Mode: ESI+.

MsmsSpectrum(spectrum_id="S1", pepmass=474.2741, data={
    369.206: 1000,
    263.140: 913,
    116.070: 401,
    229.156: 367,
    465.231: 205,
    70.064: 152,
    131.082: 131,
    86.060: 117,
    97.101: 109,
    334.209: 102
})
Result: Fragments with one fitting formula: 116.070 C5H10NO2+, 97.101 C7H13+, 86.060 C4H8NO+, 70.064 C4H8N+. Formula candidates: C29H36N3O3+ (92% of fragment height). Elutes at 3.2 min.

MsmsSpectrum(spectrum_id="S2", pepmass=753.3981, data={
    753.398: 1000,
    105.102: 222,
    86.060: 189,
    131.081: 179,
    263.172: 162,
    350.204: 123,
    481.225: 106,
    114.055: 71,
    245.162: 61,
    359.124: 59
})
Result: Fragments with one fitting formula: 105.102 C4H13N2O+, 86.060 C4H8NO+. Elutes at 3.2 min.

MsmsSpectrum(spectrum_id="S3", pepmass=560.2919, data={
    217.119: (1000, "C9H17N2O4+"),
    360.192: 359,
    70.065: (279, "C4H8N+"),
    263.139: (194, "C14H19N2O3+"),
    560.291: (156, "precursor"),
    140.071: (40, "C7H10NO2+")
})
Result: C24H42N5O10+; most likely C24H41N5O10 as [M+H]+. No structure assigned. Likely class: Polypeptides. This scan alone may not settle the call. Elutes at 3.2 min.
Chance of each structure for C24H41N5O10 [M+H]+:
- CCC(C)C(NC(=O)C(CCC(=O)O)NC(=O)C(N)C(C)O)C(=O)N1CCCC1C(=O)NC(C(=O)O)C(C)O (in silico) (8%)
- CC(C)CC(NC(=O)C(CCC(=O)O)NC(=O)C(N)C(C)O)C(=O)N1CCCC1C(=O)NC(C(=O)O)C(C)O (in silico) (4%)
- none of these (88%)

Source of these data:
Organism: Burkholderia dolosa
MS platform: impact II
Sample: time: 48 h; strain: AU0645; extract: solid-phase extraction; medium: LB
Project: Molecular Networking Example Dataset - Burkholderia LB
